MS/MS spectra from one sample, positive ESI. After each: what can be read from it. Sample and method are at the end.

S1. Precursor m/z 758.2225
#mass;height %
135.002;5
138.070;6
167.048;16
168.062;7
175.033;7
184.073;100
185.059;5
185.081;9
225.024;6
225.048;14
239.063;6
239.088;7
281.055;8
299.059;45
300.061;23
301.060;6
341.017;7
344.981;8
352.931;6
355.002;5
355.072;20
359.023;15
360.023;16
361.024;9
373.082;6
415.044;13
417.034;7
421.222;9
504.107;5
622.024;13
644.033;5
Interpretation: Reads as siloxane background ion. This scan alone may not settle the call. It comes off at 12.8 min.

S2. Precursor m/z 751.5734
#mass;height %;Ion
146.981;24;
158.967;9;
184.034;4;
184.074;100;
200.954;9;C4H3NaO6P+
226.953;33;
362.925;9;
430.913;8;
542.492;7;
544.265;13;
547.465;8;
568.509;78;
569.461;18;
569.507;24;
570.450;5;
570.512;5;
666.488;14;C36H70NNaO6P+ (C5H11N lost)
667.442;4;
667.498;5;
692.503;98;C38H72NNaO6P+ (C3H9N lost)
693.501;39;
694.454;9;
694.500;12;
719.463;4;
725.562;21;
726.558;6;
751.574;86;C41H81N2NaO6P+ precursor
Interpretation: Tentative composition C41H81N2NaO6P+. It comes off at 12.2 min.

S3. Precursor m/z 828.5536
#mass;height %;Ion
146.982;89;C2H5NaO4P+
164.989;5;
184.073;100;
206.056;11;
216.942;7;
226.944;13;
282.896;6;
336.927;7;
362.919;5;
467.277;5;
478.325;5;
546.257;7;C27H42NNaO7P+
548.266;6;
549.286;6;
565.308;6;
573.487;13;
584.452;6;
595.467;6;
623.504;15;
624.481;6;
625.510;5;
643.521;8;
645.484;69;
646.386;5;
646.493;31;
647.499;14;
649.482;7;
719.461;6;
745.478;8;
765.456;6;
769.482;33;C43H71NaO8P+ (C3H9N lost)
770.486;26;
771.493;6;C43H73NaO8P+ (C3H7N lost)
778.548;6;
804.543;7;
828.550;34;C46H80NNaO8P+ precursor
Interpretation: Tentative composition C46H80NNaO8P+. This scan alone may not settle the call. It comes off at 12.3 min.

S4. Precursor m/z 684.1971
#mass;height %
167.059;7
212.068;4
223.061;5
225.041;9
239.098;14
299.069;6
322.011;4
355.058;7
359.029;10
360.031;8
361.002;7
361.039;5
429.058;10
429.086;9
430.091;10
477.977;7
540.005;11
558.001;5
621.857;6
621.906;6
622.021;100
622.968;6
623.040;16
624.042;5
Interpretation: Reads as siloxane background ion. This scan alone may not settle the call. It comes off at 13.5 min.

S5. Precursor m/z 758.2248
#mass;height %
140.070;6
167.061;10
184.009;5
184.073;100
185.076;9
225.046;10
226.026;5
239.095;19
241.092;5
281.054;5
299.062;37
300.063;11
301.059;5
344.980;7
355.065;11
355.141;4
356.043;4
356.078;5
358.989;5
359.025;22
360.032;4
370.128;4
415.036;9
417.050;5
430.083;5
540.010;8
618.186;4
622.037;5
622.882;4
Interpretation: Reads as siloxane background ion. It comes off at 12.8 min.

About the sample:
Source given for the study: animalia
Mass spectrometer: maXis
Preparation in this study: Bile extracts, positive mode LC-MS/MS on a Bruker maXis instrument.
Material: bile
Method: positive mode LC-MS/MS, maXis
Title: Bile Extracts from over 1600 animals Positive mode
